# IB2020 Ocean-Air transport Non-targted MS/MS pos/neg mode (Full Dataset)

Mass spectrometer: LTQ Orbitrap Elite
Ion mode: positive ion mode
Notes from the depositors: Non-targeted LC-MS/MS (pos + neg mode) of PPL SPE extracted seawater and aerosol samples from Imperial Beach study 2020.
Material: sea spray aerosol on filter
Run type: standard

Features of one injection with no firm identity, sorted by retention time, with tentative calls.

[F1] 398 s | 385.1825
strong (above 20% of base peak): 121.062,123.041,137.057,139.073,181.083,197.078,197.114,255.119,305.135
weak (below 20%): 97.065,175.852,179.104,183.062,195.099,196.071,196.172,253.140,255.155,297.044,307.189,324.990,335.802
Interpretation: Precursor loses C5H8O4 to 253.140. Ion formula probably C17H30NaO8+. Estimated probability 0.75.

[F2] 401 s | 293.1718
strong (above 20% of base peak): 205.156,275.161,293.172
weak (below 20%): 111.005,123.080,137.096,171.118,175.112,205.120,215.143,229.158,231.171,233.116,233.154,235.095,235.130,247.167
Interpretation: Precursor loses H2O to 275.161, CH2O2 to 247.167. Ion C15H26NaO4+, likely [M+Na]+ of C15H26O4; structure open. Estimated probability 0.82.

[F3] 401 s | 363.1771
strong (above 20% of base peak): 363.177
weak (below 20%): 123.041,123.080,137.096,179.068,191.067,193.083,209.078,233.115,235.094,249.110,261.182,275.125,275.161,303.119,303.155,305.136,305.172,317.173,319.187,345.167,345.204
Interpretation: Precursor loses H2O to 345.167, CH2O2 to 317.173, C2H4O2 to 303.155. Ion formula probably C18H28NaO6+. Estimated probability 0.78.

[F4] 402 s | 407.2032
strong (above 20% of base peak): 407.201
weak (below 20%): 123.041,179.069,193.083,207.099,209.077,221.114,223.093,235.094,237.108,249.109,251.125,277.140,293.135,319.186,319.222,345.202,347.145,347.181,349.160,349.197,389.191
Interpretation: Precursor loses H2O to 389.191, C2H4O2 to 347.181. Ion C20H32NaO7+, likely [M+Na]+ of C20H32O7; structure open. Estimated probability 0.77.

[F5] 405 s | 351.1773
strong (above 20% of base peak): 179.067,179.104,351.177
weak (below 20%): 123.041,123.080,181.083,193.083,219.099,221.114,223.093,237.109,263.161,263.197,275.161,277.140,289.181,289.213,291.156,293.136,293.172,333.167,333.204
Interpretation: Precursor loses H2O to 333.167, C2H4O2 to 291.156. Ion C17H28NaO6+, likely [M+Na]+ of C17H28O6; structure open. Estimated probability 0.74.

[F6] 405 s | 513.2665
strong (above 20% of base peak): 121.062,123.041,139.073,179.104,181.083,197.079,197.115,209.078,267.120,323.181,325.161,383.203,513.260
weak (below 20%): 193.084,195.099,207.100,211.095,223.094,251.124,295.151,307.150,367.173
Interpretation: Ion C24H42NaO10+, likely [M+Na]+ of C24H42O10; structure open. Estimated probability 0.79.

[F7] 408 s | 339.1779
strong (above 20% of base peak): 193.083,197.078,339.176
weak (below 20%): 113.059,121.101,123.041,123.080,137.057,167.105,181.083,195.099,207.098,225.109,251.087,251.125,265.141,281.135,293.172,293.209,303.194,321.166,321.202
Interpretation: Ion formula probably C16H28NaO6+. This ion alone may not settle the call. Estimated probability 0.57.

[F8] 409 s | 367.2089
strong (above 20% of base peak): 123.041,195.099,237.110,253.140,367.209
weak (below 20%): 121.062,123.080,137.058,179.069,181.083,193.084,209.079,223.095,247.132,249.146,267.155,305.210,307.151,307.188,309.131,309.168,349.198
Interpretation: Precursor loses H2O to 349.198, C2H4O2 to 307.188. Ion formula probably C18H32NaO6+. Estimated probability 0.79.
